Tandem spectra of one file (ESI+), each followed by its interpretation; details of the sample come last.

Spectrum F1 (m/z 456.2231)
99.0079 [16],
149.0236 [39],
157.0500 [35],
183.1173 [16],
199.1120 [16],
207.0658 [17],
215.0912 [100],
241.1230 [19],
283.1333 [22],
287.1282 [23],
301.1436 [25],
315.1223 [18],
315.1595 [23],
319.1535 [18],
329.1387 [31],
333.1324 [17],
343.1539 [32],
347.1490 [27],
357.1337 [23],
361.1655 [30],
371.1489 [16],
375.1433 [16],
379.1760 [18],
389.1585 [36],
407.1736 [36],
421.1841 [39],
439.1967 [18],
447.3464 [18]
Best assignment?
Small ions: 157.0500 C7H9O4+, 99.0079 C4H3O3+. No formula scored well. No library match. Elutes at 7.6 min.

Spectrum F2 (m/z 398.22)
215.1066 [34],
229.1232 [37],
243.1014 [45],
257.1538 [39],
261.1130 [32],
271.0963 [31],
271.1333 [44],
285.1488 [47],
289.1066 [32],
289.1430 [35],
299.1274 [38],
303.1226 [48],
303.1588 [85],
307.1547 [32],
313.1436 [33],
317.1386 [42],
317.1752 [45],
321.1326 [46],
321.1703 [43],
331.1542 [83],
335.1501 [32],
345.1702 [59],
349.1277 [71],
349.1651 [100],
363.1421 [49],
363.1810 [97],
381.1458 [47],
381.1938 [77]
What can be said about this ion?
No formula scored well. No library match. Elutes at 7.7 min.

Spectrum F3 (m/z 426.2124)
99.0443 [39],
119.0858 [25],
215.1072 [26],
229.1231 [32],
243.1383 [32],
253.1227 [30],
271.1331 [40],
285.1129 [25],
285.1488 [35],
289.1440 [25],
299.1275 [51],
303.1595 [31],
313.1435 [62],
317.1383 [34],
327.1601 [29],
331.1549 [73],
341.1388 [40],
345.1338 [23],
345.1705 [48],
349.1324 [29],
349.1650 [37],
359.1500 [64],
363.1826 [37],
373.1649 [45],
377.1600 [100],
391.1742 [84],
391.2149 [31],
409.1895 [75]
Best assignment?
Small ions: 119.0858 C9H11+, 99.0443 C5H7O2+. No formula scored well. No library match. Elutes at 7.5 min.

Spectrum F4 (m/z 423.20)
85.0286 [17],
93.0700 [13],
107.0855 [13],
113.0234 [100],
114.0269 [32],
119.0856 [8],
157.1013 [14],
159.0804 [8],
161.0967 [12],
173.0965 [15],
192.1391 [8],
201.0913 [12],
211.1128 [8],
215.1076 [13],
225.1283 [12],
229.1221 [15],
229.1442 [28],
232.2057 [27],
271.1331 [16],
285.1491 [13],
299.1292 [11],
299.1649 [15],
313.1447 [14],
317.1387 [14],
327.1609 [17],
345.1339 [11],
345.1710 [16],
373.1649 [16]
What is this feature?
Small ions: 159.0804 C11H11O+, 157.1013 C12H13+, 119.0856 C9H11+, 113.0234 C5H5O3+, 107.0855 C8H11+, 93.0700 C7H9+, 85.0286 C4H5O2+. No formula scored well. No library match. Elutes at 7.8 min.

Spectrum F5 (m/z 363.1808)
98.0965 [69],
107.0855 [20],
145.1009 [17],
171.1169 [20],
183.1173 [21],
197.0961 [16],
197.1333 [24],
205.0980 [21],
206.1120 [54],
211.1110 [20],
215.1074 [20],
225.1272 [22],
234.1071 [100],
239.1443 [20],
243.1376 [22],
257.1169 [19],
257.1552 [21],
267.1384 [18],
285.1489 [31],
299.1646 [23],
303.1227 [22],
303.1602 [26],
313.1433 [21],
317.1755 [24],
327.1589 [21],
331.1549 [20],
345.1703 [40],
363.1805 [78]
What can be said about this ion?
Small ions: 171.1169 C13H15+, 145.1009 C11H13+, 107.0855 C8H11+, 98.0965 C6H12N+. No formula scored well. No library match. Elutes at 7.3 min.

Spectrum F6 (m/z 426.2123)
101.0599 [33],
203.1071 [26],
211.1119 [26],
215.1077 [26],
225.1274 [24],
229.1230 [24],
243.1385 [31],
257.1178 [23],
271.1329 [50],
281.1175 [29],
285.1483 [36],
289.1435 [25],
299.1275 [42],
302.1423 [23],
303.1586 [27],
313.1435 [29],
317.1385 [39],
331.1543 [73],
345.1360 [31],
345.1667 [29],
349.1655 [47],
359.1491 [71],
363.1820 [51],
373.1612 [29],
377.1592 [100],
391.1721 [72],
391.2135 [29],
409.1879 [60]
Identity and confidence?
Small ions: 101.0599 C5H9O2+. No formula scored well. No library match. Elutes at 7.9 min.

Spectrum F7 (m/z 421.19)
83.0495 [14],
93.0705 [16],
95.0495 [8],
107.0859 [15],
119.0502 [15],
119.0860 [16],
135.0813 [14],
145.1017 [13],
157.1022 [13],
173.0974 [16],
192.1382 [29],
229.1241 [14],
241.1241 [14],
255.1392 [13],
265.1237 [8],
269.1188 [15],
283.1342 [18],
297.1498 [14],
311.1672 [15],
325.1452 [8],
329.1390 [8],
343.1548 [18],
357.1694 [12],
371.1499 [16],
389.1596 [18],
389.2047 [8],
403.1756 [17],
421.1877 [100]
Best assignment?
Small ions: 145.1017 C11H13+, 119.0860 C9H11+, 107.0859 C8H11+, 95.0495 C6H7O+, 93.0705 C7H9+, 83.0495 C5H7O+. No formula scored well. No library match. Elutes at 7.8 min.

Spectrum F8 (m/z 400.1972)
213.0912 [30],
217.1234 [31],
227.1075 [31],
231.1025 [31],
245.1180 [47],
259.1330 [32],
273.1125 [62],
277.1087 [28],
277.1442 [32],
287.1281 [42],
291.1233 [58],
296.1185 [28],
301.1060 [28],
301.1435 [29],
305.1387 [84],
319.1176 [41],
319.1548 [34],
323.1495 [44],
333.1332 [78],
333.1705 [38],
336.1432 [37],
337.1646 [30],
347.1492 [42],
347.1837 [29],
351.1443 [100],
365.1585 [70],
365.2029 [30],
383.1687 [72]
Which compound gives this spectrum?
No formula scored well. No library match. Elutes at 7.5 min.

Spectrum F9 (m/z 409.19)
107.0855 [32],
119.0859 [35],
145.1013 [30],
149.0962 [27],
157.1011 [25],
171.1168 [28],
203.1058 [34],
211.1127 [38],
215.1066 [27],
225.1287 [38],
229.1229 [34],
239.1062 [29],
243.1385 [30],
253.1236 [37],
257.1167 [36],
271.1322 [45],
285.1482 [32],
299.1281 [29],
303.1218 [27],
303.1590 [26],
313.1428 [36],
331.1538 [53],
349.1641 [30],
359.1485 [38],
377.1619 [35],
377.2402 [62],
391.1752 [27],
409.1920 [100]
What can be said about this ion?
Reads as calcium adduct ion (CaC17H36NO5Cl+). Confidence 0.66. Elutes at 7.6 min.

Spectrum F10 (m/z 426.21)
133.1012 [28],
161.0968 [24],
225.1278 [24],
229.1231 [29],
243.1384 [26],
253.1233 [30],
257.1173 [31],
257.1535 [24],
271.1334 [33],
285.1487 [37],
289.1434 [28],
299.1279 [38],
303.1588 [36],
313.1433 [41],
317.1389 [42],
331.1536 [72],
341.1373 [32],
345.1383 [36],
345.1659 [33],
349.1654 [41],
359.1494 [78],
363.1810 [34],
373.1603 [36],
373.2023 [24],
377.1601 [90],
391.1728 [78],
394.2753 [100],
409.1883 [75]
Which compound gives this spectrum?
Small ions: 133.1012 C10H13+. No formula scored well. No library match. Elutes at 7.7 min.

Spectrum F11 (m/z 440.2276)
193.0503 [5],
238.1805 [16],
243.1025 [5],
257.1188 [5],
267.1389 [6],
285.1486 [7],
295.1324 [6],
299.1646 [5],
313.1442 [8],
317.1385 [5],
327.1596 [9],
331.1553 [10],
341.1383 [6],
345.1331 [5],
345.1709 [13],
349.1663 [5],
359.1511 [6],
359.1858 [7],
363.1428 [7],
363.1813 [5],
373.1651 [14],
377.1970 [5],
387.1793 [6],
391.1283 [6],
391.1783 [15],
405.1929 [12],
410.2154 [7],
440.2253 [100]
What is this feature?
Reads as calcium adduct ion (CaC17H37N4O5Na+). Confidence 0.53. Elutes at 7.9 min.

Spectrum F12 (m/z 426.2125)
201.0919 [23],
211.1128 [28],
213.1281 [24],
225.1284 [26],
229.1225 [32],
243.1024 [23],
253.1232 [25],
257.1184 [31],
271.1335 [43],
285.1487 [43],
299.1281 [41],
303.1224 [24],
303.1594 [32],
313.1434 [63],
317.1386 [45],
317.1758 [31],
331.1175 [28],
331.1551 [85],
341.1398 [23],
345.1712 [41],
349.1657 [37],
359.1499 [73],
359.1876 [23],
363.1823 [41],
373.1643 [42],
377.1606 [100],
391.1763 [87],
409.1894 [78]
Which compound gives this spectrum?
No formula scored well. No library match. Elutes at 7.4 min.

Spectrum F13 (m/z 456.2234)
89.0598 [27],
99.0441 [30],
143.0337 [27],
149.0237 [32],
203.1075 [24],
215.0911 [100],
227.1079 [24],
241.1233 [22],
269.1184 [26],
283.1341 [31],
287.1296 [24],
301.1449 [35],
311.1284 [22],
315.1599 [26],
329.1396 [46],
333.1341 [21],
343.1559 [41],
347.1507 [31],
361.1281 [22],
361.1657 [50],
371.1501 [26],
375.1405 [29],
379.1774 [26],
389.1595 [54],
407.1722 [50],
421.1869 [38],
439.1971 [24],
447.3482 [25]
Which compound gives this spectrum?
Small ions: 99.0441 C5H7O2+, 89.0598 C4H9O2+. No formula scored well. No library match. Elutes at 7.5 min.

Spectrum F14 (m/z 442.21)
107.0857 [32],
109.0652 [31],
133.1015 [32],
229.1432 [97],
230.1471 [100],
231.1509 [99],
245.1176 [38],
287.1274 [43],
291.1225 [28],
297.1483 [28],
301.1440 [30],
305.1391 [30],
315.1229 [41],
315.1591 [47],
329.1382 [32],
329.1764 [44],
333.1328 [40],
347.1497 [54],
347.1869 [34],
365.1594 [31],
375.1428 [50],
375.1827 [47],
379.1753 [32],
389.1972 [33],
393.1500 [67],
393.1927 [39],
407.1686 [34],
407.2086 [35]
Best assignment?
Small ions: 133.1015 C10H13+, 109.0652 C7H9O+, 107.0857 C8H11+. No formula scored well. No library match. Elutes at 7.8 min.

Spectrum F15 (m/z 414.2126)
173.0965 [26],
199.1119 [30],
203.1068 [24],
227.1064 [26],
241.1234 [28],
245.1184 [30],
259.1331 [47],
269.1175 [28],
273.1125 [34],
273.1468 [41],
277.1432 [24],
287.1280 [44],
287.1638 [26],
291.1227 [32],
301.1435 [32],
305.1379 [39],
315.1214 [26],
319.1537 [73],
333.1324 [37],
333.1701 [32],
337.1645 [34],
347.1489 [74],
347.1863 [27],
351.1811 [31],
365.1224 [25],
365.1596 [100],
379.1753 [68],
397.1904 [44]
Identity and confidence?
No formula scored well. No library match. Elutes at 7.9 min.

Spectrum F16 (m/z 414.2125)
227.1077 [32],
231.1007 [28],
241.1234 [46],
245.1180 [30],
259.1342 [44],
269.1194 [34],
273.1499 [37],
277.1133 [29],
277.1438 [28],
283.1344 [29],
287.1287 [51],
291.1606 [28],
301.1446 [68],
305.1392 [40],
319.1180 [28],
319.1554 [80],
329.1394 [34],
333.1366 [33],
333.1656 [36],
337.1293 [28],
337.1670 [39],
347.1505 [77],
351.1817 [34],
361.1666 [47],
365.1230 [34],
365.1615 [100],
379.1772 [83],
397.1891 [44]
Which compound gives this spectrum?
No formula scored well. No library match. Elutes at 7.4 min.

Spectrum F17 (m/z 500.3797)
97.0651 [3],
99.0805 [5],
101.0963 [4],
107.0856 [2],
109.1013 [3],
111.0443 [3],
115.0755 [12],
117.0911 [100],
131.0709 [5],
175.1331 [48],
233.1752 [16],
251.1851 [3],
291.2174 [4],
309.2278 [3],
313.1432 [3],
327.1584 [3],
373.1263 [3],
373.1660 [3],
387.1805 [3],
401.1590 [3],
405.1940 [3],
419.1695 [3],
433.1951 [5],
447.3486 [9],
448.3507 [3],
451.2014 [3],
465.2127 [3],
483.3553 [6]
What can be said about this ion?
Small ions: 117.0911 C6H13O2+, 115.0755 C6H11O2+. No formula scored well. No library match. Elutes at 7.7 min.

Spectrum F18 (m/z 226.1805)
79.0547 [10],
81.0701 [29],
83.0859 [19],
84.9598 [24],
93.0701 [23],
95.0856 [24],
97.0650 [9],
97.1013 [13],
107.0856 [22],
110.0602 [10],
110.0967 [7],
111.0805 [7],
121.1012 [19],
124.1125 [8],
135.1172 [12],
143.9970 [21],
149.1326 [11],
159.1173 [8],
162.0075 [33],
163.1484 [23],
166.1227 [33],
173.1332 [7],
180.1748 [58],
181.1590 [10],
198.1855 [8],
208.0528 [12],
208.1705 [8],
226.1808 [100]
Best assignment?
Small ions: 166.1227 C10H16NO+, 163.1484 C12H19+, 149.1326 C11H17+, 135.1172 C10H15+, 124.1125 C8H14N+, 121.1012 C9H13+, 111.0805 C7H11O+, 110.0967 C7H12N+, 110.0602 C6H8NO+, 107.0856 C8H11+, 97.1013 C7H13+, 97.0650 C6H9O+, 95.0856 C7H11+, 93.0701 C7H9+, 83.0859 C6H11+, 81.0701 C6H9+, 79.0547 C6H7+. No formula scored well. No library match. Elutes at 7.4 min.

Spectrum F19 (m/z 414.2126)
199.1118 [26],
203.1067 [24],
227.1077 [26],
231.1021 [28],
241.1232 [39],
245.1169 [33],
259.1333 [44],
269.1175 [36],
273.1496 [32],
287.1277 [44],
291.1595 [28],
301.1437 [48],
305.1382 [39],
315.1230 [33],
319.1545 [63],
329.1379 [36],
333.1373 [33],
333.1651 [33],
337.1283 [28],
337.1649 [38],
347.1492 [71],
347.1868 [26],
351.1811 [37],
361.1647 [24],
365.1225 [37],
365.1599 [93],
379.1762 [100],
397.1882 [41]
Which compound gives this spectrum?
No formula scored well. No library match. Elutes at 7.6 min.

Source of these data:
Source given for the study: environmental samples
Acquired on: Q Exactive
Extract: solid-phase extraction (PPL)
Setting: coral reef, Moorea
Material: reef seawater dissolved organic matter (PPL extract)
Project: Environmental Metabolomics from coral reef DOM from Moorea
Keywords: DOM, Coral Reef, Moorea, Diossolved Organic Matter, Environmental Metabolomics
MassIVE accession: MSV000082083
